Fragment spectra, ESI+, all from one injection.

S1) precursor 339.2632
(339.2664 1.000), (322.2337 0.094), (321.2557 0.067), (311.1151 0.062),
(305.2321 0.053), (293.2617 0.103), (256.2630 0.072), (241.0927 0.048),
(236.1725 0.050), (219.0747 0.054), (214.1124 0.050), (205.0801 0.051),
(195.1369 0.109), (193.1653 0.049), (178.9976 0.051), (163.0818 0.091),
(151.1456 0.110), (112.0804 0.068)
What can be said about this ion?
Tentative composition C19H35N2O3+. It comes off at 3.7 min.

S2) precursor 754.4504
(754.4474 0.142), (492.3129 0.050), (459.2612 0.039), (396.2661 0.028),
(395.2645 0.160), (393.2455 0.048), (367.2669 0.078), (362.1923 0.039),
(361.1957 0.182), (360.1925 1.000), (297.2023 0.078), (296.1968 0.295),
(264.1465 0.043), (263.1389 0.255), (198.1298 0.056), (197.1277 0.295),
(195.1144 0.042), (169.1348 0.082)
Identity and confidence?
Likely formula C39H59N7O8 ([M+H]+, ion C39H60N7O8+). Estimated probability 0.88. It comes off at 3.7 min.
Candidates for C39H59N7O8 [M+H]+, with the chance of each: CC(C)C(N)C(=O)N1CCCC1C(=O)NC(C(=O)NC(C(=O)N1CCCC1C(=O)N1CCCC1C(=O)NC(Cc1ccccc1)C(=O)O)C(C)C)C(C)C (in silico) 0.12; not listed 0.88
Peak formulas, by exact mass: m/z 169.1348 C9H17N2O+; m/z 197.1277 C10H17N2O2+; m/z 263.1389 C14H19N2O3+; m/z 264.1465 C12H18N5O2+; m/z 296.1968 C15H26N3O3+; m/z 754.4474 precursor

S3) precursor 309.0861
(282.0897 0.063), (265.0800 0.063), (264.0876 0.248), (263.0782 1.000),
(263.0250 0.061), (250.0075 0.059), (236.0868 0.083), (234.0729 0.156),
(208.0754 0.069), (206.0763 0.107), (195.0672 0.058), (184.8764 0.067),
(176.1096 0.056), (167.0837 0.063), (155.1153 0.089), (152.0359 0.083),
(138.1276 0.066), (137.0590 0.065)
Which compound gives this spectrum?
Tentative composition C17H13N2O4+. It comes off at 3.9 min.

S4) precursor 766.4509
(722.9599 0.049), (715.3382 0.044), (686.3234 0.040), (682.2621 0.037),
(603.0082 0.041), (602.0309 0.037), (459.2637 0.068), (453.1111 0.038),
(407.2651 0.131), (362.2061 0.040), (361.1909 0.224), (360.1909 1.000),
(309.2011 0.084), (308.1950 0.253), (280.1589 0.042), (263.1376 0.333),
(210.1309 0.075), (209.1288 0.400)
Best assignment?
Likely formula C40H59N7O8 ([M+H]+, ion C40H60N7O8+). Estimated probability 0.71. It comes off at 3.9 min.
Peak formulas, by exact mass: m/z 209.1288 C11H17N2O2+; m/z 263.1376 C14H19N2O3+; m/z 280.1589 C9H22N5O5+; m/z 361.1909 C23H25N2O2+

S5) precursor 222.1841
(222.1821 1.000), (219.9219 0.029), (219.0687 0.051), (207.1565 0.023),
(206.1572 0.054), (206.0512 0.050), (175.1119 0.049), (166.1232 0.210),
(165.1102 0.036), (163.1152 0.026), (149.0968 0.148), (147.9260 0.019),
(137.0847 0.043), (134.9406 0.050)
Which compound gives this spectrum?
Fragments with one fitting formula: 149.0968 C10H13O+. Tentative formulas, best first: C14H24NO+ (score 0.32, explains 35%). It comes off at 3.9 min.

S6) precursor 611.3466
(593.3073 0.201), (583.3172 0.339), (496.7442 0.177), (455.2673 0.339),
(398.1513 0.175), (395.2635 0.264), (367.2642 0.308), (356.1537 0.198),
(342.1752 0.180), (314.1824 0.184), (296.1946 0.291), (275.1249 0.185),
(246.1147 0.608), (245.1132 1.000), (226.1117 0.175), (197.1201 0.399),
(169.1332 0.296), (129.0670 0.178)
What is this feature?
Mass differences fit C2H4 to 583.3172. It comes off at 3.9 min.

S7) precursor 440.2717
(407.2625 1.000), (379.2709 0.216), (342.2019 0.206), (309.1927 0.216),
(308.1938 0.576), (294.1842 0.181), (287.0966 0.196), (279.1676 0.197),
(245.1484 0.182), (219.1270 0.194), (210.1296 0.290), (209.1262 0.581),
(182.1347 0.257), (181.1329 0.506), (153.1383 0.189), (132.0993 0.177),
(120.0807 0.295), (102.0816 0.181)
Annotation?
Fragments with one fitting formula: 153.1383 C9H17N2+, 120.0807 C8H10N+. It comes off at 4.3 min.

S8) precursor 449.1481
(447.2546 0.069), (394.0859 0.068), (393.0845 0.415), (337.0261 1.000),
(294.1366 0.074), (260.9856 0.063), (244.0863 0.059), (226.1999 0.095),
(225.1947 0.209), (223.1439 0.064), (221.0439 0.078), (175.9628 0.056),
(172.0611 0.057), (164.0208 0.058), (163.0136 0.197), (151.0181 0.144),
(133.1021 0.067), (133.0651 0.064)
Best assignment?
Mass differences fit C4H8 to 393.0845. Fragments with one fitting formula: 133.1021 C10H13+. Tentative formulas, best first: C20H25N4O6S+ (score 0.13, explains 81%). It comes off at 4.8 min.

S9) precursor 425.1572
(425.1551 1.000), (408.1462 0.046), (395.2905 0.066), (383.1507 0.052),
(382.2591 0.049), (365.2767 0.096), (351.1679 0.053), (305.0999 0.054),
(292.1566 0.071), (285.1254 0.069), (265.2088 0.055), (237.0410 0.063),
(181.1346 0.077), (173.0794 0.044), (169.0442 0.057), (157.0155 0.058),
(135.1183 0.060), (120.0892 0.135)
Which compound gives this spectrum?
Tentative composition C22H26NaO7+. This ion alone may not settle the call. It comes off at 4.8 min.

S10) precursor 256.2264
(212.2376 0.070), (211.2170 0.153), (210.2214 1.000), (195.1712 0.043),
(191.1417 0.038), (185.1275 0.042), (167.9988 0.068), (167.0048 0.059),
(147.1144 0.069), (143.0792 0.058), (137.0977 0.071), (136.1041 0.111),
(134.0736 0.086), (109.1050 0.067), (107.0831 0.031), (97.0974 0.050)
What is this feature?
Likely formula C15H29NO2 ([M+H]+, ion C15H30NO2+). Estimated probability 0.72. It comes off at 4.9 min.
Peak formulas, by exact mass: m/z 210.2214 C14H28N+; m/z 212.2376 C14H30N+

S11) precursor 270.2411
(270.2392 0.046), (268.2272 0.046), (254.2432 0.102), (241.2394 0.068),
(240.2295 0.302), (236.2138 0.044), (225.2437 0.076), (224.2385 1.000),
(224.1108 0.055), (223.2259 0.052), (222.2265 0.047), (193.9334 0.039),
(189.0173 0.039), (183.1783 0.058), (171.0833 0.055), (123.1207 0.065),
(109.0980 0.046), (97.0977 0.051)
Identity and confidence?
Likely formula C16H31NO2 ([M+H]+, ion C16H32NO2+). Estimated probability 0.72. It comes off at 4.9 min.
Peak formulas, by exact mass: m/z 224.2385 C15H30N+

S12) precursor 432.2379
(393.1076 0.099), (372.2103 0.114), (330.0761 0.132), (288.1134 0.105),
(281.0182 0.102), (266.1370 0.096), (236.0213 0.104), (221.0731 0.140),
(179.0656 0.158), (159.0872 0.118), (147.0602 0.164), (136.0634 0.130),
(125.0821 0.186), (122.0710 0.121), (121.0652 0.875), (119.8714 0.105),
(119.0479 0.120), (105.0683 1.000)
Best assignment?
Ion formula C24H34NO6+; adduct and structure open. A better scan would help confirm this. Some main peaks are unassigned, so the spectrum may be mixed. It comes off at 5.0 min.

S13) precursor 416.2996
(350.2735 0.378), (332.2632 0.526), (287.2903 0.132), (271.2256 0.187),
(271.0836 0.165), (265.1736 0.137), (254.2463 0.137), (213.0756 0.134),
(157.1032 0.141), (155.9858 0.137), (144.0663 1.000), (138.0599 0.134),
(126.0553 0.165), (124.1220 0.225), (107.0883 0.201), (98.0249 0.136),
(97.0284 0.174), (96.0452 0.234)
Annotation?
Tentative composition C22H42NO6+. Some main peaks are unassigned, so the spectrum may be mixed. It comes off at 5.1 min.

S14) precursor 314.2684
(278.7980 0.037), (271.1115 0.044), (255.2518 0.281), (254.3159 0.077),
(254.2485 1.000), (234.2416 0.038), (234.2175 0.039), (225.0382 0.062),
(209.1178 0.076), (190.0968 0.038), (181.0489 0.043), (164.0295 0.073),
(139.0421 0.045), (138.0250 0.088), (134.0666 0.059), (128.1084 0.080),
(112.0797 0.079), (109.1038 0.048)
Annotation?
Likely formula C18H35NO3 ([M+H]+, ion C18H36NO3+). Estimated probability 0.72. It comes off at 5.1 min.
Peak formulas, by exact mass: m/z 254.2485 C16H32NO+

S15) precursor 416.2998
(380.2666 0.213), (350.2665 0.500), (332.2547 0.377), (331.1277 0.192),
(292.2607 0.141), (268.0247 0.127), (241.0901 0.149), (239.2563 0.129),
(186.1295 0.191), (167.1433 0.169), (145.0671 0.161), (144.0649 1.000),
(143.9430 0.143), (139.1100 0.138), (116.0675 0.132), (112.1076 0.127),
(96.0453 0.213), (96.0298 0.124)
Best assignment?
Tentative composition C22H42NO6+. Estimated probability 0.61. It comes off at 5.1 min.
Peak formulas, by exact mass: m/z 96.0298 CH6NO4+; m/z 96.0453 C5H6NO+; m/z 144.0649 C6H10NO3+; m/z 167.1433 C11H19O+

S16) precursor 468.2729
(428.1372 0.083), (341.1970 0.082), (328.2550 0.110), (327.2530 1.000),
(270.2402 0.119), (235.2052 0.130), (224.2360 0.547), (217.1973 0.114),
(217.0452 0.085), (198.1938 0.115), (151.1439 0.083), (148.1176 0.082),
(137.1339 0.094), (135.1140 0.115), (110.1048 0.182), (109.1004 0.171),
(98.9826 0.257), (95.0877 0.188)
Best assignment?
Likely formula C21H42NO8P ([M+H]+, ion C21H43NO8P+). Class: Glycerophospholipids. Estimated probability 0.75. It comes off at 5.2 min.
Peak formulas, by exact mass: m/z 109.1004 C8H13+; m/z 217.0452 C5H14O7P+; m/z 224.2360 C15H30N+; m/z 235.2052 C16H27O+; m/z 270.2402 C16H32NO2+; m/z 327.2530 C19H35O4+

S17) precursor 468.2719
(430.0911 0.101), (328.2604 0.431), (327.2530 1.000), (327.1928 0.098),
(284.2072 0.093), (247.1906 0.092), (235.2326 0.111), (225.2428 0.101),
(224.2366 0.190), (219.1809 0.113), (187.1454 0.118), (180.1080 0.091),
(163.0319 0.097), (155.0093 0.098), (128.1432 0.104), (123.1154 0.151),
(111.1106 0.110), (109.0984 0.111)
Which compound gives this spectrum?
Likely formula C21H42NO8P ([M+H]+, ion C21H43NO8P+). Class: Glycerophospholipids. Estimated probability 0.94. It comes off at 5.2 min.
Peak formulas, by exact mass: m/z 123.1154 C9H15+; m/z 128.1432 C8H18N+; m/z 155.0093 C3H8O5P+; m/z 224.2366 C15H30N+; m/z 247.1906 C13H27O4+; m/z 327.1928 C14H32O6P+; m/z 327.2530 C19H35O4+

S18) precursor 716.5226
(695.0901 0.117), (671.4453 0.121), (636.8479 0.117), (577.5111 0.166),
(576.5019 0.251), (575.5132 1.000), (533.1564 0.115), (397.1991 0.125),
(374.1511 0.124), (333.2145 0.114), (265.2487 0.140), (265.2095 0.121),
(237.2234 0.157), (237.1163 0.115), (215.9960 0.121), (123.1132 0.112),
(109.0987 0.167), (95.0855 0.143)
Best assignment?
Tentative composition C39H75NO8P+. It comes off at 5.3 min.

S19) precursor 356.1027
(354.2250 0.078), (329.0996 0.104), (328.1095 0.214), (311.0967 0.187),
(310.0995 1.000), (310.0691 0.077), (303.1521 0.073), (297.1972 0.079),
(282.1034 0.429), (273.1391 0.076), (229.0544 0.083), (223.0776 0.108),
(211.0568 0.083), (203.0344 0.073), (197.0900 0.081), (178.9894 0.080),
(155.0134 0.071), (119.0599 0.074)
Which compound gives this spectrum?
Mass differences fit CO to 328.1095, CH2O2 to 310.0995, C2H2O3 to 282.1034. It comes off at 5.4 min.

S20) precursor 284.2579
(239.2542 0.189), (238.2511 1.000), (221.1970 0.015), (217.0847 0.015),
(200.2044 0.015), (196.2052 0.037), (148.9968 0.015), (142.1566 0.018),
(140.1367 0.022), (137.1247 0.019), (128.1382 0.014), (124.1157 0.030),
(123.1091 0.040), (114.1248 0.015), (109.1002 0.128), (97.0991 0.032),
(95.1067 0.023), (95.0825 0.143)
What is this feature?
Mass differences fit CH2O2 to 238.2511. Tentative formulas, best first: C17H34NO2+ (score 0.72, explains 37%). The first would be C17H33NO2 as [M+H]+. If C17H34NO2+: assigned ions: 238.2511 C16H32N+, 109.1002 C8H13+. It comes off at 5.4 min.

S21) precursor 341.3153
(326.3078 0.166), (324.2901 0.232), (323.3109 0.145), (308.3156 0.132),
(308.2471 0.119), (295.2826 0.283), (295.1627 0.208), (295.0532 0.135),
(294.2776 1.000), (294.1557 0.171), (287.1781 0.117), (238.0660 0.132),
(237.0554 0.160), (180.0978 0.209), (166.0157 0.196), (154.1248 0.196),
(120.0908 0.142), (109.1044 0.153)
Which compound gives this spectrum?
Tentative composition C20H41N2O2+. Some main peaks are unassigned, so the spectrum may be mixed. It comes off at 5.5 min.

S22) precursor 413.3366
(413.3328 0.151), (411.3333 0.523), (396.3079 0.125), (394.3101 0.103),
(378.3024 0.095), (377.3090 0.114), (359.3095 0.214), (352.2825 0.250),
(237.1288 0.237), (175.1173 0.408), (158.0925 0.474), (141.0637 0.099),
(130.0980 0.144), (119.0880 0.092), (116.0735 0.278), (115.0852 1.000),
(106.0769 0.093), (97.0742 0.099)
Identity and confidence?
Likely formula C23H44N2O4 ([M+H]+, ion C23H45N2O4+). Class: Carboxylic acids and derivatives. A better scan would help confirm this. Estimated probability 0.92. It comes off at 5.5 min.
Peak formulas, by exact mass: m/z 115.0852 C5H11N2O+; m/z 352.2825 C21H38NO3+; m/z 378.3024 C23H40NO3+; m/z 396.3079 C23H42NO4+; m/z 413.3328 precursor

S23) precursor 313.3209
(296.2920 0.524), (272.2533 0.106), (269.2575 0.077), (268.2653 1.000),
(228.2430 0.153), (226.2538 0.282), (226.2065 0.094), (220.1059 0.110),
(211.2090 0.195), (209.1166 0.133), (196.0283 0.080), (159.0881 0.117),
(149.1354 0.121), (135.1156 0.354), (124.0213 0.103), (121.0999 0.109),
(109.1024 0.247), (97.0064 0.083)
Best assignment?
Likely formula C19H40N2O ([M+H]+, ion C19H41N2O+). Estimated probability 0.82. It comes off at 5.5 min.
Candidates for C19H40N2O [M+H]+, with the chance of each: N-[3-(dimethylamino)propyl]tetradecanamide, CCCCCCCCCCCCCC(=O)NCCCN(C)C 0.19; not listed 0.81
Peak formulas, by exact mass: m/z 109.1024 C8H13+; m/z 121.0999 C9H13+; m/z 135.1156 C10H15+; m/z 226.2538 C15H32N+; m/z 268.2653 C17H34NO+; m/z 269.2575 C16H33N2O+

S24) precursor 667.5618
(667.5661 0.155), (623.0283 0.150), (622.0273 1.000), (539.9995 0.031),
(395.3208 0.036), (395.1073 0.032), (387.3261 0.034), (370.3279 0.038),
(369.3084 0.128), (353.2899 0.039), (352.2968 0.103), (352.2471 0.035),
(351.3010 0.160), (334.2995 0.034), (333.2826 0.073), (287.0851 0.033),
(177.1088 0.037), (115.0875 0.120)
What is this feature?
Tentative composition C39H75N2O6+. A better scan would help confirm this. Some main peaks are unassigned, so the spectrum may be mixed. It comes off at 5.6 min.

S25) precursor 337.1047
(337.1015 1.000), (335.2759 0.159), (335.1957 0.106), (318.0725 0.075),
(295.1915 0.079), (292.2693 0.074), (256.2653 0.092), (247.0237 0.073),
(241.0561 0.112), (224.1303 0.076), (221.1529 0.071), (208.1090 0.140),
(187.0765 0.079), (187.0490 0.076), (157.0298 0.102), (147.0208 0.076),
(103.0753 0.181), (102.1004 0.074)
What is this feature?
Tentative composition C18H18NaO5+. This ion alone may not settle the call. It comes off at 5.6 min.

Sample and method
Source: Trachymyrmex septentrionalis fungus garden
MS platform: maXis
Run details: latitude and longitude as deposited: 34.92 N, 79.35 W; material: fungus garden; method: reverse phase C18, ESI positive, maXis Q-TOF; extract: dichloromethane-methanol 2:1
Project: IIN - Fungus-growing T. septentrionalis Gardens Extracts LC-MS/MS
Keywords: Trachymyrmex septentrionalis, Fungus-growing ants
Accession: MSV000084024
